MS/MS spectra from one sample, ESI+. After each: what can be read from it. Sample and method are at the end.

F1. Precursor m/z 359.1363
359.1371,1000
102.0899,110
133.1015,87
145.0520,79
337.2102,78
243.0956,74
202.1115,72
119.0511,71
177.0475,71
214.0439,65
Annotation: Ion formula C20H20N2NaO3+; adduct and structure open. Another ion of the same compound would help confirm this. Retention time: 257 s.

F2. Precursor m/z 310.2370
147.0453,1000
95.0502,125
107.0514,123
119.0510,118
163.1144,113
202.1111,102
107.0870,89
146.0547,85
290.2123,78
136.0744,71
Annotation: Ion formula probably C18H32NO3+. Estimated probability 0.77. Retention time: 240 s.
Peaks: 147.0453 C9H7O2+ | 95.0502 C6H7O+

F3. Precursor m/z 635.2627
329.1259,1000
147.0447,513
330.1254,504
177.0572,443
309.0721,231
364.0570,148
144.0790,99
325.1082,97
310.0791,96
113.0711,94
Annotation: [2M+Na]+ of C19H18N2O2; best candidate, uncertain: O=C(C=Cc1ccc(O)cc1)NCCc1c[nH]c2ccccc12. Another ion of the same compound would help confirm this. Estimated probability 0.51. Retention time: 262 s.
Peaks: 177.0572 C13H7N+• | 147.0447 C9H7O2+ | 144.0790 C8H11NNa+ | 113.0711 C5H9N2O+

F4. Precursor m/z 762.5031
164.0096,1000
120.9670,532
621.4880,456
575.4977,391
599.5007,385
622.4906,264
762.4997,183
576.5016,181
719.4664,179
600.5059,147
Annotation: Ion formula probably C41H74NNaO8P+. Class: Glycerophospholipids. Estimated probability 0.65. Retention time: 731 s.
Peaks: 762.4997 precursor | 719.4664 C39H69NaO8P+ loss of C2H5N | 164.0096 C2H8NNaO4P+

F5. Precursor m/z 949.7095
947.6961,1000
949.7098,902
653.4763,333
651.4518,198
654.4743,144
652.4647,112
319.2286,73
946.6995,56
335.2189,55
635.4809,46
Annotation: Ion formula probably C57H98NaO9+. Retention time: 607 s.

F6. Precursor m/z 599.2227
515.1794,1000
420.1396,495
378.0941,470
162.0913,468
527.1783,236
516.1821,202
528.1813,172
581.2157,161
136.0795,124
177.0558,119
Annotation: Precursor loses H2O to 581.2157. Tentative formulas, best first: C34H35N2O6S+ 0.09. Retention time: 206 s.

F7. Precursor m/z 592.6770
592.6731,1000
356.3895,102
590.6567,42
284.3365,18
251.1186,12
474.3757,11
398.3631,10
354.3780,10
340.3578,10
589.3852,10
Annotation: Ion formula C41H86N+; adduct and structure open. This scan alone may not settle the call. Retention time: 620 s.

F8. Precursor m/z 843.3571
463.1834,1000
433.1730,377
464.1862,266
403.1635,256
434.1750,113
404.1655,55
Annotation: Ion formula probably C46H52N4NaO10+. Estimated probability 0.78. Retention time: 221 s.

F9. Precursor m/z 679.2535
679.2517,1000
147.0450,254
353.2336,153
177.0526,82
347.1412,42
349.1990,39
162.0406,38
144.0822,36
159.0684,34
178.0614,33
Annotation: Low-mass fragments fit 144.0822 C10H10N+. Retention time: 286 s.

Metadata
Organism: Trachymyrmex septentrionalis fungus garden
MS platform: maXis
Run details: material: fungus garden; method: C18 reversed phase, ESI positive, maXis Q-TOF; extract: dichloromethane:methanol 2:1
Study: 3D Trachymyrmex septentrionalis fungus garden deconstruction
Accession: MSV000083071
